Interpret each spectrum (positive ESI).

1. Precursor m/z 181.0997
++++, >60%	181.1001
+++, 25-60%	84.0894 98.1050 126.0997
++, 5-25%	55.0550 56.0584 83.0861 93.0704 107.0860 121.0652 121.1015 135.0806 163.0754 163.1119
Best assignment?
Fragments with one fitting formula: 107.0860 C8H11+, 93.0704 C7H9+, 83.0861 C6H11+. Elutes at 393 s.

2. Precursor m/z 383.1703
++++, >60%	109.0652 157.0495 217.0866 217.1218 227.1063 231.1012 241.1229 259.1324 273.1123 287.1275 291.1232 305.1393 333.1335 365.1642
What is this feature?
Ion C19H27O8+, likely [M+H]+ of C19H26O8; structure open. Elutes at 394 s.
Peak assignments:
- 109.0652 = C7H9O+
- 157.0495 = C7H9O4+
- 217.0866 = C13H13O3+
- 241.1229 = C16H17O2+
- 273.1123 = C16H17O4+
- 291.1232 = C16H19O5+ (C3H8O3 lost)
- 305.1393 = C17H21O5+ (C2H6O3 lost)
- 333.1335 = C18H21O6+ (CH6O2 lost)

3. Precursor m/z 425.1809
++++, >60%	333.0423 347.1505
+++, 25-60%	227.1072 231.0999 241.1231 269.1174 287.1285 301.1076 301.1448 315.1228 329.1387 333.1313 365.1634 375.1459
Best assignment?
Ion formula probably C21H29O9+. Elutes at 397 s.
Peak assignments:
- 227.1072 = C15H15O2+
- 241.1231 = C16H17O2+
- 287.1285 = C17H19O4+
- 301.1448 = C18H21O4+
- 315.1228 = C18H19O5+
- 329.1387 = C19H21O5+ (C2H8O4 lost)
- 347.1505 = C19H23O6+ (C2H6O3 lost)
- 375.1459 = C20H23O7+ (CH6O2 lost)

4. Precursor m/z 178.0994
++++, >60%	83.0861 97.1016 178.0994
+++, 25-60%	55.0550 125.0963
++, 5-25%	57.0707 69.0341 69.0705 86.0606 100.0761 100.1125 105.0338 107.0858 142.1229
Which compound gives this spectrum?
Ion C8H17ClNO+, likely [M+H]+ of C8H16ClNO; structure open. Elutes at 398 s.
Peak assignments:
- 55.0550 = C4H7+
- 57.0707 = C4H9+
- 69.0341 = C4H5O+
- 69.0705 = C5H9+
- 83.0861 = C6H11+ (C2H6ClNO lost)
- 86.0606 = C4H8NO+ (C4H9Cl lost)
- 97.1016 = C7H13+ (CH4ClNO lost)
- 100.0761 = C5H10NO+ (C3H7Cl lost)
- 100.1125 = C6H14N+ (C2H3ClO lost)
- 142.1229 = C8H16NO+ (HCl lost)
- 178.0994 = precursor
Ranked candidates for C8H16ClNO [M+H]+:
- 8-chlorooctanamide, NC(=O)CCCCCCCCl (0.34)
- 3-chlorooctanamide, CCCCCC(Cl)CC(N)=O (0.06)
- something else (0.60)

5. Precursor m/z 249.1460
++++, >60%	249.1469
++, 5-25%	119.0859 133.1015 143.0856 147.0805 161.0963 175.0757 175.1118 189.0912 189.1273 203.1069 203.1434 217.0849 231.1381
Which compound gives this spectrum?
Ion C13H22NaO3+, likely [M+Na]+ of C13H22O3; structure open. Another ion of the same compound would help confirm this. Elutes at 398 s.
Peak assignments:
- 119.0859 = C9H11+
- 133.1015 = C10H13+
- 143.0856 = C11H11+
- 147.0805 = C10H11O+
- 161.0963 = C11H13O+ (C2H9NaO2 lost)
- 175.1118 = C12H15O+ (CH7NaO2 lost)
- 189.1273 = C13H17O+ (H5NaO2 lost)
- 249.1469 = precursor

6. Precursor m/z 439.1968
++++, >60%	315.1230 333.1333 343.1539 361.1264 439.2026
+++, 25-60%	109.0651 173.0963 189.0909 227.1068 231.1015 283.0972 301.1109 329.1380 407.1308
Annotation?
Composition C22H31O9+; not identified further. Another ion of the same compound would help confirm this. Elutes at 400 s.
Peak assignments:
- 109.0651 = C7H9O+
- 173.0963 = C12H13O+
- 189.0909 = C12H13O2+
- 227.1068 = C15H15O2+
- 231.1015 = C14H15O3+
- 333.1333 = C18H21O6+
- 439.2026 = precursor

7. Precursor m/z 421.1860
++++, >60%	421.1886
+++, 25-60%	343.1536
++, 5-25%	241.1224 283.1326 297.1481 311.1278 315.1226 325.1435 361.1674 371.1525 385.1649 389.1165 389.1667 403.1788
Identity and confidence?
Ion C22H29O8+, likely [M+H]+ of C22H28O8; structure open. Elutes at 400 s.
Peak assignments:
- 241.1224 = C16H17O2+
- 311.1278 = C19H19O4+
- 325.1435 = C20H21O4+ (C2H8O4 lost)
- 385.1649 = C22H25O6+ (2 H2O lost)
- 421.1886 = precursor

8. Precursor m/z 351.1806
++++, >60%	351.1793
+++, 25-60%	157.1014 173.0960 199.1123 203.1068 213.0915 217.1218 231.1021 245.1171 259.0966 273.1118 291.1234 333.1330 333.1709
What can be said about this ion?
Ion C19H27O6+, likely [M+H]+ of C19H26O6; structure open. Elutes at 401 s.
Peak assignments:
- 157.1014 = C12H13+
- 173.0960 = C12H13O+
- 199.1123 = C14H15O+
- 203.1068 = C13H15O2+
- 231.1021 = C14H15O3+
- 245.1171 = C15H17O3+
- 291.1234 = C16H19O5+ (C3H8O lost)
- 333.1709 = C19H25O5+ (H2O lost)
- 351.1793 = precursor

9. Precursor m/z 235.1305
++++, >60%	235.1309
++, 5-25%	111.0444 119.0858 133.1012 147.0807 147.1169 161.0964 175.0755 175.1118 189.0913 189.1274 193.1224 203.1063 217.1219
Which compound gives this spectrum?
Ion C12H20NaO3+, likely [M+Na]+ of C12H20O3; structure open. A better scan would help confirm this. Elutes at 404 s.
Peak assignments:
- 111.0444 = C6H7O2+
- 119.0858 = C9H11+
- 133.1012 = C10H13+
- 147.0807 = C10H11O+ (C2H9NaO2 lost)
- 147.1169 = C11H15+ (CH5NaO3 lost)
- 161.0964 = C11H13O+ (CH7NaO2 lost)
- 175.1118 = C12H15O+ (H5NaO2 lost)
- 193.1224 = C12H17O2+ (H3NaO lost)
- 235.1309 = precursor

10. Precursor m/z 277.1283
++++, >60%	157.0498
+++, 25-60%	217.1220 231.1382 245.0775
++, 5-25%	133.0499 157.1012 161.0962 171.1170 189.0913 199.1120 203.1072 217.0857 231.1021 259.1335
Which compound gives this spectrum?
Tentatively Triethyl citrate, CCOC(=O)CC(O)(CC(=O)OCC)C(=O)OCC or a related isomer (C12H20O7, [M+H]+). Elutes at 406 s.

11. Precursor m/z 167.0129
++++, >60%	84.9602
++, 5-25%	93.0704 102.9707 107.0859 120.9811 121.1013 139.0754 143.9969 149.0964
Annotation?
Reads as inorganic or metal-containing ion. Elutes at 407 s.

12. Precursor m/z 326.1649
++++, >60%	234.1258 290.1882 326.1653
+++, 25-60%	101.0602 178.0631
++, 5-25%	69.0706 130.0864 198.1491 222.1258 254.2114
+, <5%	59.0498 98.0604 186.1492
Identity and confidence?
Precursor loses HCl to 290.1882. Fragments with one fitting formula: 130.0864 C6H12NO2+, 101.0602 C5H9O2+, 69.0706 C5H9+. Formula candidates: C14H30ClNO3P+ (score 0.10, explains 81%). Elutes at 408 s.

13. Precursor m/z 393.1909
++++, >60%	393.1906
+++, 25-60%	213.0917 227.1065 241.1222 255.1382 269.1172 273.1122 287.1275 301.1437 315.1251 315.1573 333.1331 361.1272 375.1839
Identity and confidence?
Composition C21H29O7+; not identified further. Elutes at 412 s.

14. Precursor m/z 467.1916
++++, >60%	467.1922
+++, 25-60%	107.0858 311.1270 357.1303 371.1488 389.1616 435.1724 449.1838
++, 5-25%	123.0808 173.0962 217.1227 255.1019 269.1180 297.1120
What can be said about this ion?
Ion formula probably C23H31O10+. Elutes at 413 s.
Peak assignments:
- 107.0858 = C8H11+
- 123.0808 = C8H11O+
- 173.0962 = C12H13O+
- 217.1227 = C14H17O2+
- 255.1019 = C16H15O3+
- 269.1180 = C17H17O3+
- 389.1616 = C21H25O7+ (C2H6O3 lost)
- 467.1922 = precursor

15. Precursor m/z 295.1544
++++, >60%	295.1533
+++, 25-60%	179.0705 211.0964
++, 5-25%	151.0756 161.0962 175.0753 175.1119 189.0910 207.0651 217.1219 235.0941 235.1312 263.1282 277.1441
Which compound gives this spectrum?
Ion C16H23O5+, likely [M+H]+ of C16H22O5; structure open. Elutes at 413 s.
Peak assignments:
- 151.0756 = C9H11O2+
- 161.0962 = C11H13O+
- 175.0753 = C11H11O2+
- 175.1119 = C12H15O+
- 179.0705 = C10H11O3+
- 189.0910 = C12H13O2+
- 207.0651 = C11H11O4+ (C5H12O lost)
- 211.0964 = C11H15O4+ (C5H8O lost)
- 263.1282 = C15H19O4+ (CH4O lost)
- 277.1441 = C16H21O4+ (H2O lost)
- 295.1533 = precursor

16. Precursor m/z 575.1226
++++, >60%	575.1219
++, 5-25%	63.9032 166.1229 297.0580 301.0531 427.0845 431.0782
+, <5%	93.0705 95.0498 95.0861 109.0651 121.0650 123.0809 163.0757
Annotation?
Fragments with one fitting formula: 166.1229 C10H16NO+, 123.0809 C8H11O+, 121.0650 C8H9O+, 109.0651 C7H9O+, 95.0861 C7H11+, 95.0498 C6H7O+, 93.0705 C7H9+. Elutes at 413 s.

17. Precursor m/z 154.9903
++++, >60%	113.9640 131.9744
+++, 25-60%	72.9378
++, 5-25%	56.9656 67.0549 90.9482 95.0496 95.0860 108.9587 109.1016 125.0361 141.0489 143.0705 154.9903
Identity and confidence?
Reads as inorganic or metal-containing ion. Elutes at 414 s.

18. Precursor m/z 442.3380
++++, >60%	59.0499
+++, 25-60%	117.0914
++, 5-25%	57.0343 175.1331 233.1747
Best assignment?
Likely PPG (7), CC(O)COC(C)COC(C)COC(C)COC(C)COC(C)COC(C)CO (C21H44O8, [M+NH4]+). Class: Organooxygen compounds. Elutes at 419 s.
Peak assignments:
- 57.0343 = C3H5O+
- 59.0499 = C3H7O+
- 117.0914 = C6H13O2+
- 175.1331 = C9H19O3+
- 233.1747 = C12H25O4+
Ranked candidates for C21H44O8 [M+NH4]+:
- PPG (7), CC(O)COC(C)COC(C)COC(C)COC(C)COC(C)COC(C)CO (0.85)
- CC(O)COCC(C)OCC(C)OCC(C)OCC(C)OCC(C)OCC(C)O (0.03)
- something else (0.12)

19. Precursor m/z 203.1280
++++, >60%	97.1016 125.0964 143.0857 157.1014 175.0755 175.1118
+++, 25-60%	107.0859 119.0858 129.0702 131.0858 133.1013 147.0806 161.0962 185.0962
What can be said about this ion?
Ion C10H19O4+, likely [M+H]+ of C10H18O4; structure open. Elutes at 420 s.

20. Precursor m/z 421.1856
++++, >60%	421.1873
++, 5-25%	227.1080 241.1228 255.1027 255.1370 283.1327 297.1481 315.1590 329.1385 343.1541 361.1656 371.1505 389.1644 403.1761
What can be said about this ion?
Ion C22H29O8+, likely [M+H]+ of C22H28O8; structure open. Elutes at 421 s.
Peak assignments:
- 227.1080 = C15H15O2+
- 241.1228 = C16H17O2+
- 255.1027 = C16H15O3+
- 329.1385 = C19H21O5+ (C3H8O3 lost)
- 343.1541 = C20H23O5+ (C2H6O3 lost)
- 361.1656 = C20H25O6+ (C2H4O2 lost)
- 371.1505 = C21H23O6+ (CH6O2 lost)
- 403.1761 = C22H27O7+ (H2O lost)
- 421.1873 = precursor

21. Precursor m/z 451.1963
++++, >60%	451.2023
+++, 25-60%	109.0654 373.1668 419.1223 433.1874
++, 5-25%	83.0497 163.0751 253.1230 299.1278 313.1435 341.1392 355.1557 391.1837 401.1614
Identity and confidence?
Ion C23H31O9+, likely [M+H]+ of C23H30O9; structure open. Elutes at 422 s.
Peak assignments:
- 83.0497 = C5H7O+
- 109.0654 = C7H9O+
- 163.0751 = C10H11O2+
- 253.1230 = C17H17O2+
- 299.1278 = C18H19O4+
- 313.1435 = C19H21O4+
- 341.1392 = C20H21O5+
- 355.1557 = C21H23O5+ (C2H8O4 lost)
- 373.1668 = C21H25O6+ (C2H6O3 lost)
- 401.1614 = C22H25O7+ (CH6O2 lost)
- 433.1874 = C23H29O8+ (H2O lost)
- 451.2023 = precursor

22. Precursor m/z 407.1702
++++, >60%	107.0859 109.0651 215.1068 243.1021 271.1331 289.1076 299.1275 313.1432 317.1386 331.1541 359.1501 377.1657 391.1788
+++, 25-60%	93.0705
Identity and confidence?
Ion formula probably C21H27O8+. Elutes at 422 s.
Peak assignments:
- 93.0705 = C7H9+
- 107.0859 = C8H11+
- 109.0651 = C7H9O+
- 215.1068 = C14H15O2+
- 243.1021 = C15H15O3+
- 271.1331 = C17H19O3+
- 289.1076 = C16H17O5+
- 317.1386 = C18H21O5+ (C3H6O3 lost)
- 331.1541 = C19H23O5+ (C2H4O3 lost)
- 359.1501 = C20H23O6+ (CH4O2 lost)

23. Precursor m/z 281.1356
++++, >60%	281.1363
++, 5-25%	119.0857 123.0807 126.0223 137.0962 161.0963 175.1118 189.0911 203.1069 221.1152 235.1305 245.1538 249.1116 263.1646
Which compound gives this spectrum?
Ion formula probably C13H22NaO5+. Another ion of the same compound would help confirm this. Elutes at 424 s.
Peak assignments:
- 119.0857 = C9H11+
- 123.0807 = C8H11O+
- 137.0962 = C9H13O+
- 161.0963 = C11H13O+
- 175.1118 = C12H15O+
- 189.0911 = C12H13O2+ (CH9NaO3 lost)
- 203.1069 = C13H15O2+ (H7NaO3 lost)
- 221.1152 = C11H18NaO3+ (C2H4O2 lost)
- 235.1305 = C12H20NaO3+ (CH2O2 lost)
- 281.1363 = precursor

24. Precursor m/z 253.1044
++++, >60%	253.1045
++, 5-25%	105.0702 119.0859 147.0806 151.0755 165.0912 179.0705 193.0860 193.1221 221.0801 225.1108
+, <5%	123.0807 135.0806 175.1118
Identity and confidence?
Ion C11H18NaO5+, likely [M+Na]+ of C11H18O5; structure open. A better scan would help confirm this. Elutes at 424 s.
Peak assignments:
- 105.0702 = C8H9+
- 119.0859 = C9H11+
- 123.0807 = C8H11O+
- 135.0806 = C9H11O+
- 147.0806 = C10H11O+
- 151.0755 = C9H11O2+
- 165.0912 = C10H13O2+ (CH5NaO3 lost)
- 179.0705 = C10H11O3+ (CH7NaO2 lost)
- 193.0860 = C11H13O3+ (H5NaO2 lost)
- 221.0801 = C10H14NaO4+ (CH4O lost)
- 225.1108 = C10H18NaO4+ (CO lost)
- 253.1045 = precursor

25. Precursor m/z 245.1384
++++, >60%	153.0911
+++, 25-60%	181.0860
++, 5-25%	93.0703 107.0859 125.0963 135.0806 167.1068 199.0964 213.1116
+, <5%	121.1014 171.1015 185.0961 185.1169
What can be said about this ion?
Tentatively dimethyl 4-oxodecanedioate, COC(=O)CCCCCC(=O)CCC(=O)OC or a related isomer (C12H20O5, [M+H]+). Elutes at 425 s.
Peak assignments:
- 93.0703 = C7H9+
- 107.0859 = C8H11+
- 121.1014 = C9H13+
- 125.0963 = C8H13O+
- 135.0806 = C9H11O+
- 153.0911 = C9H13O2+ (C3H8O3 lost)
- 167.1068 = C10H15O2+ (C2H6O3 lost)
- 171.1015 = C9H15O3+ (C3H6O2 lost)
- 181.0860 = C10H13O3+ (C2H8O2 lost)
- 185.1169 = C10H17O3+ (C2H4O2 lost)
- 199.0964 = C10H15O4+ (C2H6O lost)
Ranked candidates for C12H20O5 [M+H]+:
- dimethyl 4-oxodecanedioate, COC(=O)CCCCCC(=O)CCC(=O)OC (0.38)
- dimethyl 5-oxodecanedioate, COC(=O)CCCCC(=O)CCCC(=O)OC (0.04)
- dimethyl 2-(3-oxobutyl)hexanedioate, COC(=O)CCCC(CCC(C)=O)C(=O)OC (0.03)
- something else (0.55)

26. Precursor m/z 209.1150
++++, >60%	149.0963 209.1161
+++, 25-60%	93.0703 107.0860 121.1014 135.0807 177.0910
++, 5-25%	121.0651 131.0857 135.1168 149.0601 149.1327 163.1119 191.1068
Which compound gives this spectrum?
Ion C10H18NaO3+, likely [M+Na]+ of C10H18O3; structure open. Elutes at 426 s.
Peak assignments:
- 93.0703 = C7H9+
- 107.0860 = C8H11+
- 121.0651 = C8H9O+ (C2H9NaO2 lost)
- 121.1014 = C9H13+ (CH5NaO3 lost)
- 131.0857 = C10H11+ (H7NaO3 lost)
- 135.0807 = C9H11O+ (CH7NaO2 lost)
- 135.1168 = C10H15+ (H3NaO3 lost)
- 149.0963 = C10H13O+ (H5NaO2 lost)
- 209.1161 = precursor

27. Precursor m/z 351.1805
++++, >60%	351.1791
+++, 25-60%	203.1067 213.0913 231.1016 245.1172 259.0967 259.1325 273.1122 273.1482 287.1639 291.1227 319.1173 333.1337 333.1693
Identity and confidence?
Ion C19H27O6+, likely [M+H]+ of C19H26O6; structure open. Elutes at 428 s.
Peak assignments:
- 203.1067 = C13H15O2+
- 231.1016 = C14H15O3+
- 245.1172 = C15H17O3+
- 273.1122 = C16H17O4+ (C3H10O2 lost)
- 291.1227 = C16H19O5+ (C3H8O lost)
- 351.1791 = precursor

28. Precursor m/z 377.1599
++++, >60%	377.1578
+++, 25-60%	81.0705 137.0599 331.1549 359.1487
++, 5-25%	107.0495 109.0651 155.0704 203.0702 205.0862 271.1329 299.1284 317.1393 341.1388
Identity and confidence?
Precursor loses 2 H2O to 341.1388, CH2O2 to 331.1549, C2H4O2 to 317.1393. Fragments with one fitting formula: 155.0704 C8H11O3+, 109.0651 C7H9O+, 107.0495 C7H7O+, 81.0705 C6H9+. Elutes at 430 s.

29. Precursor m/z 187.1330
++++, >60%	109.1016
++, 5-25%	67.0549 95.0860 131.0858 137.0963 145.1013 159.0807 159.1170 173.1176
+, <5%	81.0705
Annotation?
Ion C10H19O3+, likely [M+H]+ of C10H18O3; structure open. Elutes at 434 s.
Peak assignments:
- 67.0549 = C5H7+
- 81.0705 = C6H9+
- 95.0860 = C7H11+ (C3H8O3 lost)
- 109.1016 = C8H13+ (C2H6O3 lost)
- 137.0963 = C9H13O+ (CH6O2 lost)
- 173.1176 = C9H17O3+ (CH2 lost)

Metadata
Source given for the study: environmental samples
Method: laboratory 7
Material: algae extract 5% in marine DOM
Extract: PPL solid-phase extraction
Data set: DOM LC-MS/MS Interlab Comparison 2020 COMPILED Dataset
